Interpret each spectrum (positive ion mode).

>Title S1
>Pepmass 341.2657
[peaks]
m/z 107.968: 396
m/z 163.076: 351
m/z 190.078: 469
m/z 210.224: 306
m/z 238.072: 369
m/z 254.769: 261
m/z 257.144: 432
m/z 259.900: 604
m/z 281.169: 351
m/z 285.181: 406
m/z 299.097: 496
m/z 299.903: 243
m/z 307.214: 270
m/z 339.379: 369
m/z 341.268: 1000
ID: Tentative composition C18H38NaO4+. This ion alone may not settle the call. Some main peaks are unassigned, so the spectrum may be mixed. Eluted at 418 s.

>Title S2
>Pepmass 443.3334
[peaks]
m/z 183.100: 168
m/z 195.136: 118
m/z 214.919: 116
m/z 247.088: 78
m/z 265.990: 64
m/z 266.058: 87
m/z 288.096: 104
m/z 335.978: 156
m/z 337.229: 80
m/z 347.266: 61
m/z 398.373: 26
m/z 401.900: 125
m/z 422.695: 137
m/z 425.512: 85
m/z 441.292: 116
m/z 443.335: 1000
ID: Tentative composition C23H48NaO6+. This ion alone may not settle the call. Eluted at 438 s.

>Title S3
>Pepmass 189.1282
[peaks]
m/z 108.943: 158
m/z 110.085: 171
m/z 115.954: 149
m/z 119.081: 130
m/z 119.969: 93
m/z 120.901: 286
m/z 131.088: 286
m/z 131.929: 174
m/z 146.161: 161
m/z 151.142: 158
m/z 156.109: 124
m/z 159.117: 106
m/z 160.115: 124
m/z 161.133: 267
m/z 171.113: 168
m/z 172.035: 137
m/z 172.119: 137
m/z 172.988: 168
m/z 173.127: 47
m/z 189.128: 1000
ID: Ion formula C13H17O+; adduct and structure open. A better scan would help confirm this. Some main peaks are unassigned, so the spectrum may be mixed. Eluted at 431 s.

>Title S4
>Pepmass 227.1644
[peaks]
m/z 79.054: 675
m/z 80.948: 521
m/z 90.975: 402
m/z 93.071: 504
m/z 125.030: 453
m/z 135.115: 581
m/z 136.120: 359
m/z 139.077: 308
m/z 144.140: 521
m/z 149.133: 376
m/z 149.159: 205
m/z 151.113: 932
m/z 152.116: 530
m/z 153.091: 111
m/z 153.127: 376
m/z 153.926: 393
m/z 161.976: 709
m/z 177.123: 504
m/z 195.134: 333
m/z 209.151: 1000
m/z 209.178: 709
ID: C13H23O3+; most likely C13H22O3 as [M+H]+. No structure assigned. Some main peaks are unassigned, so the spectrum may be mixed. Eluted at 427 s.

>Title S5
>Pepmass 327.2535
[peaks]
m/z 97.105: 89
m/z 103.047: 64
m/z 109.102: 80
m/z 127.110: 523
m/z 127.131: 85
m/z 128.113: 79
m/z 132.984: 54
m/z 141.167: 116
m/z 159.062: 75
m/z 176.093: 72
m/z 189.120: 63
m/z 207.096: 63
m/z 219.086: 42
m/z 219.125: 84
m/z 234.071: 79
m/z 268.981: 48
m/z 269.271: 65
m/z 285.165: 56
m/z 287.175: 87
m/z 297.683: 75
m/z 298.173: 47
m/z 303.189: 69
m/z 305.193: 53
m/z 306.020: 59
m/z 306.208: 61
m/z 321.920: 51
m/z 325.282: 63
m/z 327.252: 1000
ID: Ion formula C19H35O4+; adduct and structure open. A better scan would help confirm this. Eluted at 434 s.

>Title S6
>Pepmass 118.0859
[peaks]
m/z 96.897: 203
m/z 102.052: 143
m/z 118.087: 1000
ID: Tentative composition C5H12NO2+. A better scan would help confirm this. Eluted at 419 s.

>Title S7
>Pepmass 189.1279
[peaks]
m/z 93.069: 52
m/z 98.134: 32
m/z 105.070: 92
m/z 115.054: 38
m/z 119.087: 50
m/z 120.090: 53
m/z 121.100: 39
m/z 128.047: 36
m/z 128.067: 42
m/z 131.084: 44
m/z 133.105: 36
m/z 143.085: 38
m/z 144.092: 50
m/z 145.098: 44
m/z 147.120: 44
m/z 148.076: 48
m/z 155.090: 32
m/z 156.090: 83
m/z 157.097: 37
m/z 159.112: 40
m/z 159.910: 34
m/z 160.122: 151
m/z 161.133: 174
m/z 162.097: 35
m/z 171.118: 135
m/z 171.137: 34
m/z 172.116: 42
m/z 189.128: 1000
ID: Ion formula C13H17O+; adduct and structure open. Eluted at 435 s.

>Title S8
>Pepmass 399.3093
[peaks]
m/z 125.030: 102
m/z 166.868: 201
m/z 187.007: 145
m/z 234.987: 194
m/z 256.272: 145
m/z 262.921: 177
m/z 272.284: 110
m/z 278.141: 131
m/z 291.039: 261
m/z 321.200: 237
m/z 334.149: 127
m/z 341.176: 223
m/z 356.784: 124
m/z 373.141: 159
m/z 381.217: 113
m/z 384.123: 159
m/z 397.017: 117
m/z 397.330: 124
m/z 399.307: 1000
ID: Ion formula C21H44NaO5+; adduct and structure open. This ion alone may not settle the call. Some main peaks are unassigned, so the spectrum may be mixed. Eluted at 439 s.

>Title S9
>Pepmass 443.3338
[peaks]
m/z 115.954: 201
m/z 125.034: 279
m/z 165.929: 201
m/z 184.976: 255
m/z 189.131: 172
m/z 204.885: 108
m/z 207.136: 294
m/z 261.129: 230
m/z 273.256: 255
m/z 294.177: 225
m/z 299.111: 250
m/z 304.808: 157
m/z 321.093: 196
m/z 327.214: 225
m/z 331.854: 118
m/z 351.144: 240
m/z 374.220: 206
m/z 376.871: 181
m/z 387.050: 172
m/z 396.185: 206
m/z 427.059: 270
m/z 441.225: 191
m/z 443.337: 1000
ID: Tentative composition C23H48NaO6+. This ion alone may not settle the call. Some main peaks are unassigned, so the spectrum may be mixed. Eluted at 431 s.

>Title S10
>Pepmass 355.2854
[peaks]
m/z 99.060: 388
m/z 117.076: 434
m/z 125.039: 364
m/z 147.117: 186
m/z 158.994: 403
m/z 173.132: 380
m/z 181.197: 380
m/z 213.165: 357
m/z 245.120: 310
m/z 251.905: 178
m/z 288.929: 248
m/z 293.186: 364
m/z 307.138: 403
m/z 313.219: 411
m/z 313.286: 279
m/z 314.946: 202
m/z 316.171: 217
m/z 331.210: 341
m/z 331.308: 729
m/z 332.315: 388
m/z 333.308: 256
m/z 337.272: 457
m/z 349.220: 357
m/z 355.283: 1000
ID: Ion formula C21H39O4+; adduct and structure open. A better scan would help confirm this. Some main peaks are unassigned, so the spectrum may be mixed. Eluted at 431 s.

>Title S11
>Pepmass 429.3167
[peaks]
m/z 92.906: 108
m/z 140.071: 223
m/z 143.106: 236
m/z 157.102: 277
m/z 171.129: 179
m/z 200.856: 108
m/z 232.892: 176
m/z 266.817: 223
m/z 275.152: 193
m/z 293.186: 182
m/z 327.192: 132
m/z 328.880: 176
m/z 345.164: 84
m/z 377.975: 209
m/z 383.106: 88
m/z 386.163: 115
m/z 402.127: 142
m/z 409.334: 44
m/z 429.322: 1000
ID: Tentative composition C22H46NaO6+. This ion alone may not settle the call. Some main peaks are unassigned, so the spectrum may be mixed. Eluted at 416 s.

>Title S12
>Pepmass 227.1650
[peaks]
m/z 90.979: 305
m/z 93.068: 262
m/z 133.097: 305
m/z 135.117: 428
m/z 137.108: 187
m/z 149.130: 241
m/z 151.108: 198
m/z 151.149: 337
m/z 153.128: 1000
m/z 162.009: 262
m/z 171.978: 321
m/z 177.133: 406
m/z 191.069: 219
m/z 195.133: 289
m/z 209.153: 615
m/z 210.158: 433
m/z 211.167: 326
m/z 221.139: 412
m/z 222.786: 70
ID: [M+H]+ of C13H22O3; a weak lead is Methyl dihydrojasmonate, CCCCCC1C(=O)CCC1CC(=O)OC or something close to it. Some main peaks are unassigned, so the spectrum may be mixed. Eluted at 438 s.

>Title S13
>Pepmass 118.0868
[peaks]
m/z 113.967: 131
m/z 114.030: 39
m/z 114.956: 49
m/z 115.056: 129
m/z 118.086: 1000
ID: Tentative composition C5H12NO2+. A better scan would help confirm this. Eluted at 420 s.

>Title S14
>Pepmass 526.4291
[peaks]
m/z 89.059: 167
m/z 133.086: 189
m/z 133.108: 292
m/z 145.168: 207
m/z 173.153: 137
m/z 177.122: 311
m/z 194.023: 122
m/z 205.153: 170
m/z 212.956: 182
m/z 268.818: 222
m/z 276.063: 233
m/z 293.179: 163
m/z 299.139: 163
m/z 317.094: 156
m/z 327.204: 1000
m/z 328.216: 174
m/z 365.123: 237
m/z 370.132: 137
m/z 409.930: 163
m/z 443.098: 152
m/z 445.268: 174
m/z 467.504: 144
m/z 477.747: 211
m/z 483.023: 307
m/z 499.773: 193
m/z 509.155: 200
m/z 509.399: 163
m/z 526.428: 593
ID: Tentative composition C27H60NO8+. A better scan would help confirm this. Eluted at 429 s.

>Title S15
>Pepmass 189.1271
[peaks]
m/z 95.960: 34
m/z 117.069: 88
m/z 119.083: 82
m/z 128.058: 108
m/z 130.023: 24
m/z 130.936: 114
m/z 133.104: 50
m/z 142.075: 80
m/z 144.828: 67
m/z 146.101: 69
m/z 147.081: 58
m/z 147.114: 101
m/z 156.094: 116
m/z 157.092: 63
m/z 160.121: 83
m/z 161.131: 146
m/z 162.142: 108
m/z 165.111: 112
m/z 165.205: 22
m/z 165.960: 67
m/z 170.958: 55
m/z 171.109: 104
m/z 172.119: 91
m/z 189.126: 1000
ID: Ion formula C13H17O+; adduct and structure open. A better scan would help confirm this. Eluted at 432 s.

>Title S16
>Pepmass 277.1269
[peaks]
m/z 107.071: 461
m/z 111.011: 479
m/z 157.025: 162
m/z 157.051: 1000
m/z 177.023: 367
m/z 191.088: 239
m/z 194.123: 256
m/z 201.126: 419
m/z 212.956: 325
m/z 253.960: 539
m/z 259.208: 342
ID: Tentative composition C12H21O7+. A better scan would help confirm this. Some main peaks are unassigned, so the spectrum may be mixed. Eluted at 419 s.

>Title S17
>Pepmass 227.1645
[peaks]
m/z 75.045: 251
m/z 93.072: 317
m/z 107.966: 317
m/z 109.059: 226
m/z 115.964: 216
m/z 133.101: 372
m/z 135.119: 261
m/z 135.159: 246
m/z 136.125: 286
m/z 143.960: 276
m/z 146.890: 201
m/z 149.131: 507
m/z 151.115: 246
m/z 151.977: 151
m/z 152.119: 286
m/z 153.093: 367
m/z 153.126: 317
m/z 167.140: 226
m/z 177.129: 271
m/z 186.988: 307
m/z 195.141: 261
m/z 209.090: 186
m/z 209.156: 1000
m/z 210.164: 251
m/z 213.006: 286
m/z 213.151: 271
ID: C13H23O3+; most likely C13H22O3 as [M+H]+. No structure assigned. Some main peaks are unassigned, so the spectrum may be mixed. Eluted at 439 s.

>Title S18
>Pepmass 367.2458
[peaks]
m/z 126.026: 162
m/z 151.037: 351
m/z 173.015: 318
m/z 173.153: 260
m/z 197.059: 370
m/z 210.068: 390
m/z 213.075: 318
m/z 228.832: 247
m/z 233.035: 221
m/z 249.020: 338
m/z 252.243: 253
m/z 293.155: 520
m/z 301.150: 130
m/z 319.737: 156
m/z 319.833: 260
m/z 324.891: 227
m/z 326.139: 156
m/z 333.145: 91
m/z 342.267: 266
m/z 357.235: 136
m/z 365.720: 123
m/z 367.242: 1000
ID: Ion formula C19H36NaO5+; adduct and structure open. This ion alone may not settle the call. Some main peaks are unassigned, so the spectrum may be mixed. Eluted at 437 s.

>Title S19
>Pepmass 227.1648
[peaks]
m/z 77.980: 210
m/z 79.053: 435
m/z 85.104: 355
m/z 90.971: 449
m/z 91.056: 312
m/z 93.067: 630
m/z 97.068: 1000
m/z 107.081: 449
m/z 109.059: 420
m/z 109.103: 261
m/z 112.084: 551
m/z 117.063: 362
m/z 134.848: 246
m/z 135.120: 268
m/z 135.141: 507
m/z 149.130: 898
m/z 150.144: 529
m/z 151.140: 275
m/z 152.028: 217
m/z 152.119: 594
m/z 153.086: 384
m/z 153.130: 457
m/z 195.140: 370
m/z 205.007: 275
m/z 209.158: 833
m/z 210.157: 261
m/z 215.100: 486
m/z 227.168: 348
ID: Ion formula C13H23O3+; adduct and structure open. Some main peaks are unassigned, so the spectrum may be mixed. Eluted at 428 s.

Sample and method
Organism listed for the study: Homo sapiens
MS platform: maXis
Run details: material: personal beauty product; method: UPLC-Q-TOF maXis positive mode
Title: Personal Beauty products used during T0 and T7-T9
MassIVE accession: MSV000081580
